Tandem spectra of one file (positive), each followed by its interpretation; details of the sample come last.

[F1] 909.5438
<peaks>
165.1650   45
226.9514   46
283.0190   999 C6H13NaO9P+
284.0210   54
627.5352   79
628.5364   158
644.0109   45
649.5143   308
650.5192   94
909.5377   235 precursor
</peaks>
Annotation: Ion C47H83NaO13P+, likely [M+Na]+ of C47H83O13P; structure open. Class: Glycerophospholipids. (p = 0.84). Retention time: 6.6 min.

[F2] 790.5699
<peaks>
86.0972   27
124.9993   22
146.9818   77 C2H5NaO4P+
184.0736   999
185.0761   74
186.0783   21
267.2686   19
337.2736   17
341.3038   20
350.2672   23
585.5261   26
603.5339   376
604.5385   150
605.5422   47
607.5049   37
608.5112   13
729.4843   16
731.4998   127 C41H73NaO7P+ (C3H9N lost)
732.5024   58
733.5046   21
787.5970   14
790.5684   107 precursor
</peaks>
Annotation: Best ion formula, uncertain: C44H82NNaO7P+. Class: Glycerophospholipids. This scan alone may not settle the call. (p = 0.66). Retention time: 7.7 min.

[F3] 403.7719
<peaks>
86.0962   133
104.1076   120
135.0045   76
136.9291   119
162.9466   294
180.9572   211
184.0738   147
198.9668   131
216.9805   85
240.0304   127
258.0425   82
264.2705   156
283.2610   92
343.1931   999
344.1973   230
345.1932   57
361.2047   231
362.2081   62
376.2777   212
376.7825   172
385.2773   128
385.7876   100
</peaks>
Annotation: No formula scored well. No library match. Retention time: 7.9 min.

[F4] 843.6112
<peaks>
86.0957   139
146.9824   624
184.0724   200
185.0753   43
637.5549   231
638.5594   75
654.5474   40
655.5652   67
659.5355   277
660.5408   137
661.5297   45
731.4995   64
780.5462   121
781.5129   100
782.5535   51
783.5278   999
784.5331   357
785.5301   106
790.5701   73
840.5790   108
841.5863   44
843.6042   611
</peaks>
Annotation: Tentatively the lipid PC O-40:6 (C48H86NO7P, [M+Na]+). The selected precursor is its M+1 isotope peak. (p = 0.62). Retention time: 9.0 min.

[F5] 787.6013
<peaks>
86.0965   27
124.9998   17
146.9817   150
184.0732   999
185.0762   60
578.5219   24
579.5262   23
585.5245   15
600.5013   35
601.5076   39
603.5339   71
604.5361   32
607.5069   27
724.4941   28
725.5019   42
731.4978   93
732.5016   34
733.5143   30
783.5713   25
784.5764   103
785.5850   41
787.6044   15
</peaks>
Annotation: Best ion formula, uncertain: C44H85NO8P+. Class: Glycerophospholipids. The selected precursor is its M+1 isotope peak. (p = 0.86). Retention time: 9.3 min.

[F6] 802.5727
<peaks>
83.0861   97 C6H11+
86.0956   110 C5H12N+
120.9667   409
146.9811   706 C2H5NaO4P+
164.0093   558 C2H8NNaO4P+
184.0726   605
307.3005   110 C21H39O+
389.3114   95
445.2698   93
491.2506   282
504.3406   103 C24H52NNaO6P+
603.5322   268 C37H72NaO4+
625.5176   411
639.5645   83
661.5532   208 C43H74NaO3+
662.5596   108 C39H78NNaO3P+
679.5764   87
749.5042   384
759.5306   999 C43H77NaO7P+ (C2H5N lost)
760.5286   364 C42H76NNaO7P+ (C3H6 lost)
761.5375   205
802.5765   833 precursor
</peaks>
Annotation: Best ion formula, uncertain: C45H82NNaO7P+. (p = 0.77). Retention time: 10.5 min.

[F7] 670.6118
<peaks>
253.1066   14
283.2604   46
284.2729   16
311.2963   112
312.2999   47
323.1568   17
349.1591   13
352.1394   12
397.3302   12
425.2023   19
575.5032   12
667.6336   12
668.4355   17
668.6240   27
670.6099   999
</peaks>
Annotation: The ion is C42H81NNaO3+. Another ion of the same compound would help confirm this. Retention time: 10.6 min.

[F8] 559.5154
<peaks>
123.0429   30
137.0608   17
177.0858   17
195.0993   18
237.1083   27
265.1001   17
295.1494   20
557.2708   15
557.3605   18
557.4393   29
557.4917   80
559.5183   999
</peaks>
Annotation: Best ion formula, uncertain: C34H68N2NaO2+. Another ion of the same compound would help confirm this. Retention time: 11.1 min.

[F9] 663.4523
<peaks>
195.0979   61
197.0766   56
223.0930   57
252.2655   52
264.2670   157
271.1142   52
363.1633   51
383.1447   99
383.3144   65
405.2999   56
439.2065   251
439.3893   49
440.2038   95
495.2661   999 C30H40O4P+
496.2693   255
551.3299   638 C34H48O4P+
552.3346   172
607.3896   367 C38H56O4P+ (C4H8 lost)
608.4005   93
660.3647   55
661.3998   71
661.5388   499
</peaks>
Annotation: [M+H]+ of C42H63O4P; best candidate, uncertain: Tris(2,4-di-tert-butylphenyl)phosphate, CC(C)(C)c1ccc(OP(=O)(Oc2ccc(C(C)(C)C)cc2C(C)(C)C)Oc2ccc(C(C)(C)C)cc2C(C)(C)C)c(C(C)(C)C)c1. This scan alone may not settle the call. (p = 0.63). Retention time: 12.0 min.
Candidates for C42H63O4P [M+H]+, with the chance of each: Tris(2,4-di-tert-butylphenyl)phosphate, CC(C)(C)c1ccc(OP(=O)(Oc2ccc(C(C)(C)C)cc2C(C)(C)C)Oc2ccc(C(C)(C)C)cc2C(C)(C)C)c(C(C)(C)C)c1 (0.63) | tris(3,5-ditert-butylphenyl) phosphate, CC(C)(C)c1cc(OP(=O)(Oc2cc(C(C)(C)C)cc(C(C)(C)C)c2)Oc2cc(C(C)(C)C)cc(C(C)(C)C)c2)cc(C(C)(C)C)c1 (0.03) | something else (0.34)

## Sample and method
Acquired on: maXis
Sample: a blank or control run
Material: food
Method: C18 RP-UPLC, Bruker maXis Impact QTOF
Extract: ethanol
Data set: ONR - Human Diet - QTOF
